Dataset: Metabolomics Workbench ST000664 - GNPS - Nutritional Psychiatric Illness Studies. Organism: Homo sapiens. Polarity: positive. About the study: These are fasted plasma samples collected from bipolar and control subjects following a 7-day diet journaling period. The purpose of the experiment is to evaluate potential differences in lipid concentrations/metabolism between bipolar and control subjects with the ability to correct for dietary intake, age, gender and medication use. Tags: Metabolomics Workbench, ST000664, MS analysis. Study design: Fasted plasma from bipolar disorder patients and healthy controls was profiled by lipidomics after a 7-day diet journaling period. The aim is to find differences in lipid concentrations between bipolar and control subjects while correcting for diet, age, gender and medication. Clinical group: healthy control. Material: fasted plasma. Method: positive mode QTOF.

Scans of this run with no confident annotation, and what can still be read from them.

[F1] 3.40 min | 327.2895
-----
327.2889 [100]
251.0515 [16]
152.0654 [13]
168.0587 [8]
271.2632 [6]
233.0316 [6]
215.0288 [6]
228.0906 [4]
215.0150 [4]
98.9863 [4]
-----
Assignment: Tentative composition C20H39O3+. This spectrum alone may not be enough to confirm it.

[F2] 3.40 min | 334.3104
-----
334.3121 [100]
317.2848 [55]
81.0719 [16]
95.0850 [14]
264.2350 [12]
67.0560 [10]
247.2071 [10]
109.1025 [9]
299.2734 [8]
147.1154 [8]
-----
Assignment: Tentative composition C22H40NO+. Estimated probability 0.76.
Annotated peaks: 95.0850 = C7H11+; 247.2071 = C17H27O+ (loss of C5H13N); 299.2734 = C22H35+ (loss of H2O + NH3); 317.2848 = C22H37O+ (loss of NH3); 334.3121 = C22H40NO+ (precursor)

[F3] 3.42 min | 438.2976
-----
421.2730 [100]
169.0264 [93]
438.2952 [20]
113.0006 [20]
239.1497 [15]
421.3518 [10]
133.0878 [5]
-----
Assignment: Neutral losses: NH3 to 421.2730. Candidate ion formulas, none certain: C21H45NO6P+ (78% of fragment height). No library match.

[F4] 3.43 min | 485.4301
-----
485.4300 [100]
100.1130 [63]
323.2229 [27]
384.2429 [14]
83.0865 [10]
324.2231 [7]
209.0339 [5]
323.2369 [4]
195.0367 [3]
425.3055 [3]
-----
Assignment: By mass alone: 100.1130 C6H14N+, 83.0865 C6H11+. No confident formula. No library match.

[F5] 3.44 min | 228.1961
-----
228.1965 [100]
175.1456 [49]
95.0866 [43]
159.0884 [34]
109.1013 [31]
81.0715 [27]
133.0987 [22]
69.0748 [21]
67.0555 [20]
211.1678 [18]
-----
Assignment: By mass alone: 109.1013 C8H13+, 95.0866 C7H11+. No confident formula. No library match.

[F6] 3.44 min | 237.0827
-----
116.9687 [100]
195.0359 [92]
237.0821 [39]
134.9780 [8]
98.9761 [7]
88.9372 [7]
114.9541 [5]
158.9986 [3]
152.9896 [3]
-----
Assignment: Likely calcium adduct ion: CaC8H21O3S+. Estimated probability 0.93.

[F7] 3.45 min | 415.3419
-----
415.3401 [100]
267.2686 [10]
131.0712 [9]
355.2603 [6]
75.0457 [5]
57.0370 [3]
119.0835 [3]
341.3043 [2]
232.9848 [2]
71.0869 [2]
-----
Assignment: Tentative composition C24H47O5+. This scan alone may not settle the call.

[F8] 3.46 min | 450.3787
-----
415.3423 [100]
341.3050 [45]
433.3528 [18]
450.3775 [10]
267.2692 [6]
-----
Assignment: [M+NH4]+ of C24H48O6; a weak lead is 3-(2,3-Dihydroxypropoxy)-2-hydroxypropyl stearate, CCCCCCCCCCCCCCCCCC(=O)OCC(O)COCC(O)CO or something close to it. Likely class: Glycerolipids. Estimated probability 0.65.
Candidates for C24H48O6 [M+NH4]+, with the chance of each: 3-(2,3-Dihydroxypropoxy)-2-hydroxypropyl stearate, CCCCCCCCCCCCCCCCCC(=O)OCC(O)COCC(O)CO, p=65%; CC(C)CCCCCCCCCCCCCCC(=O)OCC(O)COCC(O)CO, p=9%; CCCCCCCCCCCCCCCCCC(=O)OC(CO)COCC(O)CO, p=4%; [2-(2,3-dihydroxypropoxy)-3-hydroxypropyl] octadecanoate, CCCCCCCCCCCCCCCCCC(=O)OCC(CO)OCC(O)CO, p=4%; other, p=18%
Annotated peaks: 341.3050 = C21H41O3+; 415.3423 = C24H47O5+ (loss of H2O + NH3); 433.3528 = C24H49O6+ (loss of NH3); 450.3775 = C24H52NO6+ (precursor)

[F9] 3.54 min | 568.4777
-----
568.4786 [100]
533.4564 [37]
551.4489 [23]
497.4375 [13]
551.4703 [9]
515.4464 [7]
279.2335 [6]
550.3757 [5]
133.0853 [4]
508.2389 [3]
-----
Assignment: Tentative composition C30H66NO8+. This spectrum alone may not be enough to confirm it.

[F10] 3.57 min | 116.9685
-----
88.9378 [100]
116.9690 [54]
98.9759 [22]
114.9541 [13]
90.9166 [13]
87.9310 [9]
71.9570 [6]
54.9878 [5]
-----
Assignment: Likely inorganic or metal-containing ion. Estimated probability 0.80.

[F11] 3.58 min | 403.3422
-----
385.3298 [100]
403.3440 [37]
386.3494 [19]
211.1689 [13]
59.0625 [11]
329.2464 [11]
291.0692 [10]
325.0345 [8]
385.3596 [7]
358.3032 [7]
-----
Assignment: Candidate ion formulas, none certain: C23H47O5+ (30% of fragment height). Top candidate: [M+H]+ of C23H46O5. Under C23H47O5+: assigned ions: 385.3298 C23H45O4+, 211.1689 C13H23O2+. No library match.

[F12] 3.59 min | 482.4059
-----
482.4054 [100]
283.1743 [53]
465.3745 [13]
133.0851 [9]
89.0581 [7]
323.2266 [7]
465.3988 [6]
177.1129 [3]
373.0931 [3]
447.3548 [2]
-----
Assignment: Likely formula C25H52O7 ([M+NH4]+, ion C25H56NO7+). This scan alone may not settle the call. Estimated probability 0.84.
Candidates for C25H52O7 [M+NH4]+, with the chance of each: CCCCCCCCCCCCCOCCOCCOCCOCCOCCOCCO, p=16%; CCCCCCCCCCCC(C)OCCOCCOCCOCCOCCOCCO (in silico), p=4%; other, p=80%
Annotated peaks: 283.1743 = C12H27O7+; 482.4054 = C25H56NO7+ (precursor)

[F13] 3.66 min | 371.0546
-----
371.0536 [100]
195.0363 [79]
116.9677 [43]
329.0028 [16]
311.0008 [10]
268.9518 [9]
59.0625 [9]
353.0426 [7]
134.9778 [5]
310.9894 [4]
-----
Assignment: Likely metal adduct ion. This scan alone may not settle the call. Estimated probability 0.69.

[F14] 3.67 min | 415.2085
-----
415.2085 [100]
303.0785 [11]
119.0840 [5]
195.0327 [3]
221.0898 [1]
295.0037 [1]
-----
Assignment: Tentative composition C22H32NaO6+. This scan alone may not settle the call.

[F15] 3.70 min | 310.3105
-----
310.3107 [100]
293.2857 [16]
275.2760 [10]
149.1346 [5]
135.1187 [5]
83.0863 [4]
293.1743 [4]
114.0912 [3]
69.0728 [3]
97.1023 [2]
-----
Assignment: Likely the lipid FA 20:1 amide (C20H39NO, [M+H]+).

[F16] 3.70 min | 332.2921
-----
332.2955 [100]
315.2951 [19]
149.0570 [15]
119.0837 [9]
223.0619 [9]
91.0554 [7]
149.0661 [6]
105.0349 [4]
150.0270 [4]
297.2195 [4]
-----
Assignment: Tentative composition C20H39NNaO+. Another ion of the same compound would help confirm this.

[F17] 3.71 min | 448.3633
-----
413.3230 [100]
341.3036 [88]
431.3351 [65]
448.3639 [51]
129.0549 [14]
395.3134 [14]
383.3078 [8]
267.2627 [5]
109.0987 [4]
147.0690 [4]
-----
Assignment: The ion is C24H50NO6+. Likely class: Glycerolipids. Estimated probability 1.00.
Annotated peaks: 129.0549 = C6H9O3+; 341.3036 = C21H41O3+; 395.3134 = C24H43O4+ (loss of 2 H2O + NH3); 431.3351 = C24H47O6+ (loss of NH3); 448.3639 = C24H50NO6+ (precursor)

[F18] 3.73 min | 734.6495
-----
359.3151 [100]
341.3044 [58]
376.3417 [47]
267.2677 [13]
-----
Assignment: Candidate ion formulas, none certain: C42H88NO8+ (100% of fragment height). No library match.

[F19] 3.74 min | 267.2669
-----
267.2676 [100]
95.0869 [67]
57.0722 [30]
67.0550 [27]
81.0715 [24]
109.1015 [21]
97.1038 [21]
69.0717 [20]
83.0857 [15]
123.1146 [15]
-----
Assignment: The ion is C18H35O+. This scan alone may not settle the call.

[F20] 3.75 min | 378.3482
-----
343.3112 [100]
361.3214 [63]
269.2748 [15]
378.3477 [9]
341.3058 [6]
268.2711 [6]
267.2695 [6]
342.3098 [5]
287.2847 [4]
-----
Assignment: Neutral losses: H2O + NH3 to 343.3112. Candidate ion formulas, none certain: C23H44N3O+ (55% of fragment height). Top candidate: [M+H]+ of C23H43N3O. Under C23H44N3O+: fragments: 361.3214 C23H41N2O+, 343.3112 C23H39N2+, 267.2695 C18H35O+. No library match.

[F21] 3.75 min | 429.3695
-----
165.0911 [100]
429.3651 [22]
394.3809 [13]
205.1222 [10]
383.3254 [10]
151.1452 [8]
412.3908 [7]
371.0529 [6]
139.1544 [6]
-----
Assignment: Likely formula C29H48O2 ([M+H]+, ion C29H49O2+). Likely class: Prenol lipids. This scan alone may not settle the call. Estimated probability 0.76.
Candidates for C29H48O2 [M+H]+, with the chance of each: Cc1c(C)c2c(c(C)c1O)CCC(C)(C=CCC(C)CCCC(C)CCCC(C)C)O2, p=15%; Cc1c(C)c2c(c(C)c1O)CCC(C)(CCCC(C)CCCC(C)CCC1CC1C)O2, p=4%; C=C(C)C(CCC(C)CCCC(C)C)CCC1(C)CCc2c(C)c(O)c(C)c(C)c2O1, p=4%; CCCCCCCCCCCCCC=CCC1(C)CCc2c(C)c(O)c(C)c(C)c2O1, p=3%; other, p=74%
Annotated peaks: 165.0911 = C10H13O2+; 205.1222 = C13H17O2+

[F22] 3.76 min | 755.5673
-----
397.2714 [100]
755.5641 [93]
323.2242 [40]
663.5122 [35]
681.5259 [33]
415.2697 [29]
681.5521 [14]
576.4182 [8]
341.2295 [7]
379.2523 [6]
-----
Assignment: Candidate ion formulas, none certain: C42H80N2O7P+ (94% of fragment height). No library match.

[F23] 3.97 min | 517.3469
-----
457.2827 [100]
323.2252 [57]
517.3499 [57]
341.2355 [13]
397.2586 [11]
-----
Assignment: The ion is C29H50NaO6+. Another ion of the same compound would help confirm this. Some main peaks are unassigned, so the spectrum may be mixed.

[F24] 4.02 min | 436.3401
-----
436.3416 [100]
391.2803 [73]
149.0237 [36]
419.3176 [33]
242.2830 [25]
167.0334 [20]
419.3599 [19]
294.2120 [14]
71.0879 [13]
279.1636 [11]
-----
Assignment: Tentative composition C26H46NO4+. Likely class: Benzene and substituted derivatives. Estimated probability 0.71.
Annotated peaks: 149.0237 = C8H5O3+; 167.0334 = C8H7O4+; 242.2830 = C16H36N+; 419.3176 = C26H43O4+ (loss of NH3); 436.3416 = C26H46NO4+ (precursor)

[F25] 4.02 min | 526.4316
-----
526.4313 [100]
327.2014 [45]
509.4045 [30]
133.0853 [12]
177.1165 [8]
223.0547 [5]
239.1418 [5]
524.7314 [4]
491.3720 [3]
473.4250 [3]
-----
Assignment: Likely formula C27H56O8 ([M+NH4]+, ion C27H60NO8+). Likely class: Organooxygen compounds. Estimated probability 0.88.
Annotated peaks: 327.2014 = C14H31O8+; 509.4045 = C27H57O8+ (loss of NH3); 526.4313 = C27H60NO8+ (precursor)

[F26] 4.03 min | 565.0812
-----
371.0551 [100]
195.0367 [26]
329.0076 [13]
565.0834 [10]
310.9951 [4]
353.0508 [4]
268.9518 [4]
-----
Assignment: Candidate ion formulas, none certain: C27H22N2O8PS+ (96% of fragment height). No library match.

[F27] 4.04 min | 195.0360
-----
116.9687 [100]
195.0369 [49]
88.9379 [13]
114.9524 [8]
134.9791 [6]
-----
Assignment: Likely inorganic or metal-containing ion. Estimated probability 0.80.

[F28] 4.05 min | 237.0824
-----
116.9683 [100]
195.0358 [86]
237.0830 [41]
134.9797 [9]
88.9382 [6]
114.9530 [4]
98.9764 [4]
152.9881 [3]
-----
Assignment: Likely calcium adduct ion: CaC8H21O3S+. Estimated probability 0.93.

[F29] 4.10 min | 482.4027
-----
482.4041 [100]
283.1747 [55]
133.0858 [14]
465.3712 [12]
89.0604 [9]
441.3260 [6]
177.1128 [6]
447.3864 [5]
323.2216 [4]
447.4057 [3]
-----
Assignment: Likely formula C25H52O7 ([M+NH4]+, ion C25H56NO7+). This scan alone may not settle the call. Estimated probability 0.89.
Candidates for C25H52O7 [M+NH4]+, with the chance of each: CCCCCCCCCCCCCOCCOCCOCCOCCOCCOCCO, p=21%; CCCCCCCCCCCC(C)OCCOCCOCCOCCOCCOCCO (in silico), p=7%; other, p=72%
Annotated peaks: 283.1747 = C12H27O7+; 482.4041 = C25H56NO7+ (precursor)

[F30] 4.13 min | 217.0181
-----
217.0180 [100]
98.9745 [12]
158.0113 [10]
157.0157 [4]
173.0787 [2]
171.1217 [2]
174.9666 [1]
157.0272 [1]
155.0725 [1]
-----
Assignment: Likely iron adduct ion: FeC10H11NO+. Estimated probability 0.55.
